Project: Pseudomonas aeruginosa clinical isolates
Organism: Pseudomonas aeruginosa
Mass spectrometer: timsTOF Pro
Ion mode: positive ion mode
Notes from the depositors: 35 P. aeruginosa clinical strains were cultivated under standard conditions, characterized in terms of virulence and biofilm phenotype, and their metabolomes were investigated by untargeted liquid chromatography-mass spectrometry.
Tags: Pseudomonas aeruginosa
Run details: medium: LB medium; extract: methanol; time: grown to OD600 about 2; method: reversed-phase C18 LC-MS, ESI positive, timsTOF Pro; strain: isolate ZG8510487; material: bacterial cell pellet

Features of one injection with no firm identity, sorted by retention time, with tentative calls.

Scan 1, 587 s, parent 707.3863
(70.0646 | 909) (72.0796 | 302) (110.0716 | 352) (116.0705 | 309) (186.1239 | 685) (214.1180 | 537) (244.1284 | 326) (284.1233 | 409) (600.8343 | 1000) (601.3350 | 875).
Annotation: Fragments with one fitting formula: 116.0705 C5H10NO2+, 70.0646 C4H8N+. Commonly read as 70.0646 (proline immonium), though other structures fit.

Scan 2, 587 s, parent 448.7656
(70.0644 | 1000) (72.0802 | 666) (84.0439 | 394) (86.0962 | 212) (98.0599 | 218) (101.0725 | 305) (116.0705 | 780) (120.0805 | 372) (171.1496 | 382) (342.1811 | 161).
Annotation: Fragments with one fitting formula: 171.1496 C9H19N2O+, 120.0805 C8H10N+, 116.0705 C5H10NO2+, 98.0599 C5H8NO+, 86.0962 C5H12N+, 84.0439 C4H6NO+, 72.0802 C4H10N+. Commonly read as 120.0805 (phenylalanine immonium), 86.0962 (leucine or isoleucine immonium), 84.0439 (glutamate or glutamine fragment), though other structures fit.

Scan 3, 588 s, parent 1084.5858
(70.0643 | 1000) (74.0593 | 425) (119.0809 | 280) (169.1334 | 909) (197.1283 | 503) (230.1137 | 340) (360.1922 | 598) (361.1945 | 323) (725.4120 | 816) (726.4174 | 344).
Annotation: Unassigned.

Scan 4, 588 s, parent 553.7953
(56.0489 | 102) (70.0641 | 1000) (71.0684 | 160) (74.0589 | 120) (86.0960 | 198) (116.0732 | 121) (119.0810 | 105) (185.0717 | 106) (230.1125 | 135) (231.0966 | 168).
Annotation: Fragments with one fitting formula: 119.0810 C4H11N2O2+, 86.0960 C5H12N+, 56.0489 C3H6N+. Commonly read as 86.0960 (leucine or isoleucine immonium), though other structures fit.

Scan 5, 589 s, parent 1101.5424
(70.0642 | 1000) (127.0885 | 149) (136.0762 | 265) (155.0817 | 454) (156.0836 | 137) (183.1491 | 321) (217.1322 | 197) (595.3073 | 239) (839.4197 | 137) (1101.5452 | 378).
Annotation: Fragments with one fitting formula: 155.0817 C7H11N2O2+, 136.0762 C8H10NO+. Commonly read as 136.0762 (tyrosine immonium), though other structures fit.

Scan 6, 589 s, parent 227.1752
(57.0562 | 42) (72.0436 | 48)[C3H6NO+] (86.0961 | 1000)[C5H12N+] (87.0973 | 102) (114.0925 | 279) (115.0536 | 43)[C9H7+] (154.1593 | 190)[C10H20N+ loss of C2H3NO2] (182.1540 | 99)[C11H20NO+ loss of CH3NO] (199.1805 | 160)[C11H23N2O+ loss of CO] (227.1752 | 106)[C12H23N2O2+ precursor].
Annotation: C12H23N2O2+; most likely C12H22N2O2 as [M+H]+. No structure assigned. A better scan would help confirm this.
Candidates for C12H22N2O2 [M+H]+, with the chance of each: Cyclo(L-leucyl-leucyl), CC(C)CC1NC(=O)C(CC(C)C)NC1=O (30%) | Cyclo-(Leu-Ile), CCC(C)C1N=C(O)C(CC(C)C)N=C1O (9%) | cyclo(L-isoleucyl-isoleucyl), CCC(C)C1NC(=O)C(C(C)CC)NC1=O (5%) | not listed (56%)

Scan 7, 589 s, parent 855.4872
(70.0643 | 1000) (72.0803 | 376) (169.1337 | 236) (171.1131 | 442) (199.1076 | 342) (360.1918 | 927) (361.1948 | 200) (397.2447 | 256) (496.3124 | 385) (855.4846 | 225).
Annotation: Fragments with one fitting formula: 171.1131 C8H15N2O2+, 169.1337 C9H17N2O+, 72.0803 C4H10N+.

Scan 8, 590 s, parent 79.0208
(46.9942 | 122)[CH3S+ loss of CH4O] (48.9735 | 41)[HOS+ loss of C2H6] (60.9730 | 28) (61.0092 | 127) (62.9893 | 180)[CH3OS+ loss of CH4] (62.9967 | 32) (63.9970 | 1000) (65.4763 | 29) (76.9975 | 24) (79.0205 | 550)[C2H7OS+ precursor].
Annotation: Best ion formula, uncertain: C2H7OS+. The call may need more than this one scan.
Candidates for C2H6OS [M+H]+, with the chance of each: Dimethyl sulfoxide, C[S+](C)[O-] (41%) | not listed (59%)

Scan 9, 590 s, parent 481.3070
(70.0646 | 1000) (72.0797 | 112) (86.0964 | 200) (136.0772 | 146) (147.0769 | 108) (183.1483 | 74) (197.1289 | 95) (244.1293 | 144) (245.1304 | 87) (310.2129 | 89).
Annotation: Fragments with one fitting formula: 147.0769 C5H11N2O3+, 86.0964 C5H12N+, 70.0646 C4H8N+. Commonly read as 86.0964 (leucine or isoleucine immonium), 70.0646 (proline immonium), though other structures fit.

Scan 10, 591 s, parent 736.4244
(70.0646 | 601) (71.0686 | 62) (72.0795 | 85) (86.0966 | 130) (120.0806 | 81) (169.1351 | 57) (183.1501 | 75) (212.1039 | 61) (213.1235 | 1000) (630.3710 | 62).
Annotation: Fragments with one fitting formula: 120.0806 C8H10N+, 86.0966 C5H12N+, 70.0646 C4H8N+. Commonly read as 70.0646 (proline immonium), though other structures fit.

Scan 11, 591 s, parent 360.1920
(70.0645 | 1000)[C4H8N+] (71.0689 | 103) (117.0747 | 111) (124.0569 | 118) (165.1023 | 113)[C9H13N2O+] (169.0757 | 120)[C11H9N2+] (193.0978 | 103)[C10H13N2O2+] (231.1687 | 103) (263.1419 | 130)[C17H17N3+•] (314.0923 | 106).
Annotation: C19H26N3O4+; most likely C19H25N3O4 as [M+H]+. No structure assigned.
Candidates for C19H25N3O4 [M+H]+, with the chance of each: Pro-Pro-Phe, O=C(O)C(Cc1ccccc1)NC(=O)C1CCCN1C(=O)C1CCCN1 (21%) | Phe-Pro-Pro, NC(Cc1ccccc1)C(=O)N1CCCC1C(=O)N1CCCC1C(=O)O (10%) | Pro-Phe-Pro, O=C(NC(Cc1ccccc1)C(=O)N1CCCC1C(=O)O)C1CCCN1 (8%) | not listed (61%)

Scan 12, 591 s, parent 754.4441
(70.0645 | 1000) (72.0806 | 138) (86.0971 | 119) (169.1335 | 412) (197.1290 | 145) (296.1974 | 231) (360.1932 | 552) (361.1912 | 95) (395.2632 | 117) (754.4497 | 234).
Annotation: Fragments with one fitting formula: 169.1335 C9H17N2O+, 86.0971 C5H12N+, 72.0806 C4H10N+, 70.0645 C4H8N+. Commonly read as 70.0645 (proline immonium), though other structures fit.

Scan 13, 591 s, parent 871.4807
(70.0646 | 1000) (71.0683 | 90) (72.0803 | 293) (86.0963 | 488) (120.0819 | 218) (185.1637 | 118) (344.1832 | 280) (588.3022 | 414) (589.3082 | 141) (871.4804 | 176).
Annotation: Fragments with one fitting formula: 86.0963 C5H12N+, 72.0803 C4H10N+, 70.0646 C4H8N+. Commonly read as 86.0963 (leucine or isoleucine immonium), 70.0646 (proline immonium), though other structures fit.

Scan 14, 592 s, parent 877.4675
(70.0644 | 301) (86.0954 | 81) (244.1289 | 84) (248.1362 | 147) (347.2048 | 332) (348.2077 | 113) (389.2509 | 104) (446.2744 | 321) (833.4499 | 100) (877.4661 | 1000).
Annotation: Unknown.

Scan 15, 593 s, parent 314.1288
(70.0645 | 32) (128.0508 | 28) (154.0656 | 145)[C11H8N+] (155.0734 | 78) (169.0766 | 52)[C11H9N2+] (181.0761 | 337)[C12H9N2+] (182.0841 | 1000)[C12H10N2+•] (183.0878 | 82) (314.1287 | 468)[C20H16N3O+ precursor].
Annotation: [M+H]+ of C20H15N3O; best candidate, uncertain: 3-(9H-pyrido[3,4-b]indol-1-ylmethyl)-1,3-dihydroindol-2-one, O=C1Nc2ccccc2C1Cc1nccc2c1[nH]c1ccccc12.
Candidates for C20H15N3O [M+H]+, with the chance of each: 3-(9H-pyrido[3,4-b]indol-1-ylmethyl)-1,3-dihydroindol-2-one, O=C1Nc2ccccc2C1Cc1nccc2c1[nH]c1ccccc12 (65%) | not listed (35%)

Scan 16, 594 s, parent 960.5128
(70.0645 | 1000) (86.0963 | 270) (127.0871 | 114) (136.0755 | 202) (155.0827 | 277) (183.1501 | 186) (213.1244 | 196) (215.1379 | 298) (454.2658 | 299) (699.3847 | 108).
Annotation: Fragments with one fitting formula: 127.0871 C6H11N2O+, 86.0963 C5H12N+. Commonly read as 86.0963 (leucine or isoleucine immonium), though other structures fit.

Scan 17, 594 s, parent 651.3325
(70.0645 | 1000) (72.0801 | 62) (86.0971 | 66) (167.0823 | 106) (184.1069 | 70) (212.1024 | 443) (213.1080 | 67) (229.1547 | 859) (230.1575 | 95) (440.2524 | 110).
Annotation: Fragments with one fitting formula: 86.0971 C5H12N+, 70.0645 C4H8N+. Commonly read as 70.0645 (proline immonium), though other structures fit.

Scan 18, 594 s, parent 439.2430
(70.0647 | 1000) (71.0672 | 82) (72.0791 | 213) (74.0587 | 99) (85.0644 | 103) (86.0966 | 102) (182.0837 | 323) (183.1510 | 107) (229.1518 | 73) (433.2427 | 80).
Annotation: Fragments with one fitting formula: 86.0966 C5H12N+, 70.0647 C4H8N+. Commonly read as 70.0647 (proline immonium), though other structures fit.

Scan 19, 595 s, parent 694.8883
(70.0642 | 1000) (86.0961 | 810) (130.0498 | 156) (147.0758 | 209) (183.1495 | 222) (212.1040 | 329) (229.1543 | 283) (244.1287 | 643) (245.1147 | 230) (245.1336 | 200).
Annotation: Fragments with one fitting formula: 130.0498 C5H8NO3+, 86.0961 C5H12N+. Commonly read as 86.0961 (leucine or isoleucine immonium), though other structures fit.

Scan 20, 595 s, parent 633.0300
(70.0644 | 1000)[C4H8N+] (84.0437 | 125)[C4H6NO+] (116.0714 | 152)[C5H10NO2+] (173.1276 | 93) (183.1469 | 117) (213.1238 | 765) (214.1268 | 82) (217.1188 | 81)[C9H17N2O4+] (230.1116 | 129)[C7H17N3NaO4+] (244.1308 | 108).
Annotation: Best ion formula, uncertain: C21H23BrN8NaO5S2+.

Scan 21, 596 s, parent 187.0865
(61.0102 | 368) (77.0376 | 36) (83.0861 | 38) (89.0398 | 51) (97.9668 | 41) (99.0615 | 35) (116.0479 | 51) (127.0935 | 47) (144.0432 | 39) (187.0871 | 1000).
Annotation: Best ion formula, uncertain: C11H11N2O+.

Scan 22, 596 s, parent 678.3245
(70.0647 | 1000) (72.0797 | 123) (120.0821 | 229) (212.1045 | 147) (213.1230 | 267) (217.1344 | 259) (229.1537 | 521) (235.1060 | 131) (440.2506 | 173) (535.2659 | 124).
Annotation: Fragments with one fitting formula: 70.0647 C4H8N+. Commonly read as 70.0647 (proline immonium), though other structures fit.

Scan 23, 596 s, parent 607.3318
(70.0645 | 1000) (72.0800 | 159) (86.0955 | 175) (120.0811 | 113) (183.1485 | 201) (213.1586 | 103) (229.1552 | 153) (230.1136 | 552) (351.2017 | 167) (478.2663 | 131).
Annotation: Fragments with one fitting formula: 120.0811 C8H10N+, 70.0645 C4H8N+. Commonly read as 70.0645 (proline immonium), though other structures fit.

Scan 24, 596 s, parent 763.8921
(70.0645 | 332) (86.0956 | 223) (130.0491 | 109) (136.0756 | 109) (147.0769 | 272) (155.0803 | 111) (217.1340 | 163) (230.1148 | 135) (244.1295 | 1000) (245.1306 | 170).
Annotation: Fragments with one fitting formula: 147.0769 C5H11N2O3+, 136.0756 C8H10NO+, 70.0645 C4H8N+. Commonly read as 70.0645 (proline immonium), though other structures fit.

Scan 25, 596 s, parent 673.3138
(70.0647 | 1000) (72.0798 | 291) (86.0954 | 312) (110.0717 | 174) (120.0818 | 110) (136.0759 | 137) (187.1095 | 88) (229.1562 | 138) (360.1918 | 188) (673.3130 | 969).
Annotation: Fragments with one fitting formula: 136.0759 C8H10NO+, 70.0647 C4H8N+. Commonly read as 70.0647 (proline immonium), though other structures fit.

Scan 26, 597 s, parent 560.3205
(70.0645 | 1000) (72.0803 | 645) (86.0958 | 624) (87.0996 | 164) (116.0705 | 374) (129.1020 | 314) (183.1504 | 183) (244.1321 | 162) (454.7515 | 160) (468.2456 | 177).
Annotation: Fragments with one fitting formula: 116.0705 C5H10NO2+, 86.0958 C5H12N+, 72.0803 C4H10N+. Commonly read as 86.0958 (leucine or isoleucine immonium), though other structures fit.

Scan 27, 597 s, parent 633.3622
(69.0697 | 107)[C5H9+] (70.0645 | 1000)[C4H8N+] (72.0803 | 159)[C4H10N+] (84.0434 | 143) (86.0949 | 125) (116.0703 | 154)[C5H10NO2+] (147.0757 | 125)[C5H11N2O3+] (213.1236 | 487)[C10H17N2O3+] (229.1537 | 113) (244.1272 | 128)[C8H16N6O3+•].
Annotation: Best ion formula, uncertain: C31H49N6O8+. The call may need more than this one scan.

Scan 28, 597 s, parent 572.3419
(70.0646 | 1000)[C4H8N+] (72.0803 | 134)[C4H10N+] (86.0955 | 94) (120.0811 | 128)[C8H10N+] (169.1341 | 127)[C9H17N2O+] (197.1281 | 86)[C10H17N2O2+] (198.1299 | 68) (245.1267 | 62) (473.2767 | 168)[C25H37N4O5+ loss of C5H9NO] (474.2792 | 91).
Annotation: Tentatively CC(C)CC(NC(=O)C(Cc1ccccc1)NC(=O)C1CCCN1C(=O)C1CCCN1C(=O)C(N)C(C)C)C(=O)O or a related isomer (C30H45N5O6, [M+H]+). Class: Polypeptides.
Candidates for C30H45N5O6 [M+H]+, with the chance of each: CC(C)CC(NC(=O)C(Cc1ccccc1)NC(=O)C1CCCN1C(=O)C1CCCN1C(=O)C(N)C(C)C)C(=O)O (23%) | CCC(C)C(NC(=O)C(Cc1ccccc1)NC(=O)C1CCCN1C(=O)C1CCCN1C(=O)C(N)C(C)C)C(=O)O (in silico) (6%) | not listed (71%)

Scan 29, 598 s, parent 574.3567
(70.0648 | 393)[C4H8N+] (72.0801 | 105)[C4H10N+] (86.0972 | 125)[C5H12N+] (110.0716 | 80)[C5H8N3+] (120.0799 | 97) (197.1286 | 100)[C10H17N2O2+] (215.1407 | 58)[C13H20NaO+] (461.2725 | 63)[C22H38N4NaO5+] (473.2793 | 76) (574.3569 | 1000)[C28H49N5NaO6+ precursor].
Annotation: C28H49N5NaO6+; most likely C28H49N5O6 as [M+Na]+. No structure assigned. This ion alone may not settle the call.

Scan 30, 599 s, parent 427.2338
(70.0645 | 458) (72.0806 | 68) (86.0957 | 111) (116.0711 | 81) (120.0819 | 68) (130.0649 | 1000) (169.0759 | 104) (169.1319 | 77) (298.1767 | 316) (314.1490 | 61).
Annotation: Candidate ion formulas, none certain: C23H31N4O4+ (77% of fragment height). Fragments with one fitting formula: 130.0649 C9H8N+, 116.0711 C5H10NO2+, 72.0806 C4H10N+, 70.0645 C4H8N+. Commonly read as 130.0649 (indole methylene), 70.0645 (proline immonium), though other structures fit.
